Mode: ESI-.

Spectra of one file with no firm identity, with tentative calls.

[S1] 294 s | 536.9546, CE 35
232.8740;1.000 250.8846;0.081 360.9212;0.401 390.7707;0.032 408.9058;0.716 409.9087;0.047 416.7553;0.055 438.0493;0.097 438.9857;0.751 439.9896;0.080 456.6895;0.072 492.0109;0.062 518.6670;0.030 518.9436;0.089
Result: Reads as inorganic or metal-containing ion. (p = 0.65)

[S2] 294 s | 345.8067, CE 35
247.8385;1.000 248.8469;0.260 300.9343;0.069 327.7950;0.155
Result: Reads as inorganic or metal-containing ion. (p = 0.80)

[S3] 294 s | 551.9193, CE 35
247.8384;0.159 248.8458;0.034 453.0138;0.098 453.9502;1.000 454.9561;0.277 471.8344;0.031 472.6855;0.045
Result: Reads as inorganic or metal-containing ion. (p = 0.65)

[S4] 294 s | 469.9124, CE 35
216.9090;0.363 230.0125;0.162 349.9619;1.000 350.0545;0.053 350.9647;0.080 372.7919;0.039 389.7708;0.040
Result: Reads as inorganic or metal-containing ion. (p = 0.65)

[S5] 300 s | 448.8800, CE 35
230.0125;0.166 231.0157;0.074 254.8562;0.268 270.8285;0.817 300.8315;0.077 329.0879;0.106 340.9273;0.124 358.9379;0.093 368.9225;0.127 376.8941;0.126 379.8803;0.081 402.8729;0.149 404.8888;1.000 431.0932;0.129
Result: Reads as inorganic or metal-containing ion. (p = 0.65)

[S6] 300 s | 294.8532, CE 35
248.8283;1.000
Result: Reads as inorganic or metal-containing ion. (p = 0.65)

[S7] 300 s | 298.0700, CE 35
78.9913;0.916 89.0127;0.078 96.9669;0.123 128.0452;0.065 151.0014;0.056 169.0138;1.000[C7H5O5-] 178.9803;0.101 218.8859;0.408 218.9039;0.177 226.9517;0.054 251.8672;0.075 252.8643;0.244 253.1151;0.201 267.1223;0.101
Result: Tentative composition C9H17NO8P-. (p = 0.61).
Chance of each structure for C9H18NO8P [M-H]-: Phosphopantothenic acid, CC(C)(COP(=O)(O)O)C(O)C(=O)NCCC(=O)O, p=0.39; not listed, p=0.61

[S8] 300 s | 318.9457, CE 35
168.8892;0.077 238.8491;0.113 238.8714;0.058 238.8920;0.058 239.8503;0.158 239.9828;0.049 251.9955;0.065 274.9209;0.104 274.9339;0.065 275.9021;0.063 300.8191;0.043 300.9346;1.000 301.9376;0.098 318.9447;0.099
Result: Reads as inorganic or metal-containing ion. (p = 0.65)

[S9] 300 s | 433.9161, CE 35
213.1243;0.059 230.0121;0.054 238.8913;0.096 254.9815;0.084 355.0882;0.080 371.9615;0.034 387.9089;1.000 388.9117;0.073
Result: Reads as inorganic or metal-containing ion. (p = 0.65)

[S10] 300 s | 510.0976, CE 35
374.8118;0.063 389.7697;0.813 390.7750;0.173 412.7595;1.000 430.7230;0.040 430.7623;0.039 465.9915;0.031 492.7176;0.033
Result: Reads as inorganic or metal-containing ion. (p = 0.65)

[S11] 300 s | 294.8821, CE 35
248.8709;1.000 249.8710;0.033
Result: Reads as inorganic or metal-containing ion. (p = 0.65)

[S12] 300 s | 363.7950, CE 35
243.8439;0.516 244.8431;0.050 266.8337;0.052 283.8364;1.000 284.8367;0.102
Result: Reads as inorganic or metal-containing ion. (p = 0.80)

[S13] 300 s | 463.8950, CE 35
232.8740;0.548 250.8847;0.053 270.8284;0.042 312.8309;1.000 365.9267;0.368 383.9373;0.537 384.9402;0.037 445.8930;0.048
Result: Reads as inorganic or metal-containing ion. (p = 0.65)

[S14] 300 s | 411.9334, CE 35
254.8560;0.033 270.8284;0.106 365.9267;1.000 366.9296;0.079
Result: Reads as inorganic or metal-containing ion. (p = 0.65)

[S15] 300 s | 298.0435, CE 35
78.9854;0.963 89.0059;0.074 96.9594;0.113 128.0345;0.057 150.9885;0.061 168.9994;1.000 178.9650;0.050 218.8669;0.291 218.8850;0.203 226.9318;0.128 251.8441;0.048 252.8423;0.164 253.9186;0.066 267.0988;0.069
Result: Reads as inorganic or metal-containing ion. (p = 0.65)

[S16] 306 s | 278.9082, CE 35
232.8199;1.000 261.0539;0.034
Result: Reads as inorganic or metal-containing ion. (p = 0.65)

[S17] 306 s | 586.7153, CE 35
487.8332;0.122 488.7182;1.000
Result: Reads as inorganic or metal-containing ion. (p = 0.65)

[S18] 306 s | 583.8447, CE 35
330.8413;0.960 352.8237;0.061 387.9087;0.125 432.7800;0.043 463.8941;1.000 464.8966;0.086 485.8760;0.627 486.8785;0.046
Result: Reads as inorganic or metal-containing ion. (p = 0.65)

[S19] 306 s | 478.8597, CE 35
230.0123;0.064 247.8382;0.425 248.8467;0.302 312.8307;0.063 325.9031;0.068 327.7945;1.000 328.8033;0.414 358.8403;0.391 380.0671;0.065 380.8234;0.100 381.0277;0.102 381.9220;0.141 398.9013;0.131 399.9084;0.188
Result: Reads as inorganic or metal-containing ion. (p = 0.65)

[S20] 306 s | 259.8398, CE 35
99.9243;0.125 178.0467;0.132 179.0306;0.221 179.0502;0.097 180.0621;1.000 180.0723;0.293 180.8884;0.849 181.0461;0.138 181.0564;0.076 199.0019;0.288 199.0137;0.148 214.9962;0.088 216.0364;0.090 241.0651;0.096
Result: Reads as inorganic or metal-containing ion. A better scan would help confirm this. (p = 0.78)

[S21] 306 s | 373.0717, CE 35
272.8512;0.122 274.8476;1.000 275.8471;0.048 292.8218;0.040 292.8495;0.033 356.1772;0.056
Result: Reads as inorganic or metal-containing ion. (p = 0.65)

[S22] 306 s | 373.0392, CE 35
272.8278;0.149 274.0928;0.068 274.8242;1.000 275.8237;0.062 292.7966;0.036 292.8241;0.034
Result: Reads as inorganic or metal-containing ion. (p = 0.65)

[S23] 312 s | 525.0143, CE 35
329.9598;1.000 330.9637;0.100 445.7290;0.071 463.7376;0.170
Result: Reads as inorganic or metal-containing ion. (p = 0.80)

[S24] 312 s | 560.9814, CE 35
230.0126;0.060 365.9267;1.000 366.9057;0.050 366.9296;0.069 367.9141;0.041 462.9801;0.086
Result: Reads as inorganic or metal-containing ion. (p = 0.65)

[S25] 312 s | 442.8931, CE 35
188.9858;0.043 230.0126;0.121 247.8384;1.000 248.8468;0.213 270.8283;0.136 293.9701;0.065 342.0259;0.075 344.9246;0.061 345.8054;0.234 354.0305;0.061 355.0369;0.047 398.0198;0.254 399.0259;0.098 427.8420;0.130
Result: Reads as inorganic or metal-containing ion. (p = 0.65)

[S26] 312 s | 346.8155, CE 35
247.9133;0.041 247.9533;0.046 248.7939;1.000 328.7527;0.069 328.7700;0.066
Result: Reads as inorganic or metal-containing ion. (p = 0.65)

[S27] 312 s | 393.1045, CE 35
113.0241;0.173[C5H5O3-] 169.0502;0.090[C8H9O4-] 175.0244;0.282[C6H7O6-] 193.0350;1.000[C6H9O7-] 199.0608;0.216[C9H11O5-] 199.8506;0.107 217.0714;0.176[C9H13O6-] 230.0125;0.113 244.8782;0.162 251.9946;0.101 272.8287;0.521 274.0006;0.083 275.0405;0.340[C10H11O9-] 363.0930;0.188[C14H19O11- (loss of CH2O)]
Result: Tentative composition C15H21O12-. (p = 0.87)

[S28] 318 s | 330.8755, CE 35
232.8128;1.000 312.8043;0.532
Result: Reads as inorganic or metal-containing ion. A better scan would help confirm this. (p = 0.78)

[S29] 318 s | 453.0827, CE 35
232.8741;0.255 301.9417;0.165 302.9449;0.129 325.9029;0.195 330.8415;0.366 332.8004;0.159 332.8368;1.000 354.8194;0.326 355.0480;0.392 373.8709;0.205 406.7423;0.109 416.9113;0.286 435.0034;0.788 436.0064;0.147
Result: Reads as inorganic or metal-containing ion. (p = 0.65)
